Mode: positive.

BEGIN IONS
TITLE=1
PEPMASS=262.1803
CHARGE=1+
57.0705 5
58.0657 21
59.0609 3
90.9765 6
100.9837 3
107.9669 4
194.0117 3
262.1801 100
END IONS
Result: Ion formula probably C16H24NO2+. Eluted at 6.6 min.
Peaks: 262.1801 precursor | 58.0657 C3H8N+ | 57.0705 C4H9+
Structure candidates for C16H23NO2 [M+H]+, most likely first: (2,2,6,6-tetramethylpiperidin-4-yl) benzoate, CC1(C)CC(OC(=O)c2ccccc2)CC(C)(C)N1, p=14% | something else, p=86%

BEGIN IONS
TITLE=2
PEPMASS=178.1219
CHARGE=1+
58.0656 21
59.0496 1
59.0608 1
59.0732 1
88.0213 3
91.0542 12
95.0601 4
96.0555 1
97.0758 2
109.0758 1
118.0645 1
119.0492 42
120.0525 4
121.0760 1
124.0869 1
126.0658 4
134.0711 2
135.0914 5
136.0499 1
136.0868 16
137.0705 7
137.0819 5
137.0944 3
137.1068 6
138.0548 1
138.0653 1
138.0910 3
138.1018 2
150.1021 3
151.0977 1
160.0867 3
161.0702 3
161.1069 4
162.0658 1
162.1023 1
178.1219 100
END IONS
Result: Ion C11H16NO+, likely [M]+ of C11H16NO; structure open. This scan alone may not settle the call. Eluted at 6.6 min.
Peaks: 178.1219 precursor | 138.0910 C8H12NO+ loss of C3H4 | 119.0492 C8H7O+ loss of C3H9N | 91.0542 C7H7+ loss of C4H9NO | 58.0656 C3H8N+
Structure candidates for C11H16NO [M]+, most likely first: trimethyl(phenacyl)azanium, C[N+](C)(C)CC(=O)c1ccccc1, p=26% | (3-formylphenyl)methyl-trimethylazanium, C[N+](C)(C)Cc1cccc(C=O)c1, p=3% | (2-formylphenyl)methyl-trimethylazanium, C[N+](C)(C)Cc1ccccc1C=O, p=3% | something else, p=68%

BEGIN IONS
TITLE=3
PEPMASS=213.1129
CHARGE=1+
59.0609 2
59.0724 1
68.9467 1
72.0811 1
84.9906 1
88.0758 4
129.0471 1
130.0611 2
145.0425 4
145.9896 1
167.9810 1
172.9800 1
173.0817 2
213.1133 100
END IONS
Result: Fragments with one fitting formula: 88.0758 C4H10NO+, 72.0811 C4H10N+, 59.0609 C2H7N2+. Eluted at 6.6 min.

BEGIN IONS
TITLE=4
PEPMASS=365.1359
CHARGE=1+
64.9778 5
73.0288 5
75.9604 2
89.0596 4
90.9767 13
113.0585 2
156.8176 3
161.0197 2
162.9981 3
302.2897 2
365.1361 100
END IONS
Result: Ion formula probably C20H22NaO5+. This scan alone may not settle the call. Eluted at 6.5 min.

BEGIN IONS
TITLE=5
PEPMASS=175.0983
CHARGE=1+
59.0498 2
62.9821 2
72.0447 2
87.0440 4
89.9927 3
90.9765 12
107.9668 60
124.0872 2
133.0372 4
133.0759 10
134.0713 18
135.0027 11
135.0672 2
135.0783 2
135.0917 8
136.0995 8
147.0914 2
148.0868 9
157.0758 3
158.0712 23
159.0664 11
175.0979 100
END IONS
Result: Ion formula probably C9H11N4+. Eluted at 6.6 min.

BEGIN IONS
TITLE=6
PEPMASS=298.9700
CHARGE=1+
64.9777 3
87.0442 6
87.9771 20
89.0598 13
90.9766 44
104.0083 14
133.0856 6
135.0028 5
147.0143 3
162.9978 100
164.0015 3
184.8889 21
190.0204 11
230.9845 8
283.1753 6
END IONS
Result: Fragments with one fitting formula: 89.0598 C4H9O2+, 87.0442 C4H7O2+. Eluted at 6.7 min.

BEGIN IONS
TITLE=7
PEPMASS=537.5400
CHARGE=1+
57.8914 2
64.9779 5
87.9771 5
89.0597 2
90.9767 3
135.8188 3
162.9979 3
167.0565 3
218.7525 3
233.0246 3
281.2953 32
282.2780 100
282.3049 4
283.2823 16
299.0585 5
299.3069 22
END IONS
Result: Likely N-[2-(hexadecanoylamino)ethyl]hexadecanamide, CCCCCCCCCCCCCCCC(=O)NCCNC(=O)CCCCCCCCCCCCCCC or a close isomer (C34H68N2O2, [M+H]+). Likely class: Fatty Acyls. Eluted at 6.6 min.
Peaks: 299.3069 C18H39N2O+ | 282.2780 C18H36NO+ | 281.2953 C18H37N2+
Structure candidates for C34H68N2O2 [M+H]+, most likely first: N-[2-(hexadecanoylamino)ethyl]hexadecanamide, CCCCCCCCCCCCCCCC(=O)NCCNC(=O)CCCCCCCCCCCCCCC, p=71% | something else, p=29%

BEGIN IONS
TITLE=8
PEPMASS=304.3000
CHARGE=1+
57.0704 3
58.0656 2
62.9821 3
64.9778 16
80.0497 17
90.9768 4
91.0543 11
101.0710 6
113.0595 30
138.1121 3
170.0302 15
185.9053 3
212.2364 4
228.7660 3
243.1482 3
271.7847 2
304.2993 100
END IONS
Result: Ion formula probably C21H38N+. Eluted at 6.6 min.

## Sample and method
Instrument: Q Exactive
Run type: blank
Method: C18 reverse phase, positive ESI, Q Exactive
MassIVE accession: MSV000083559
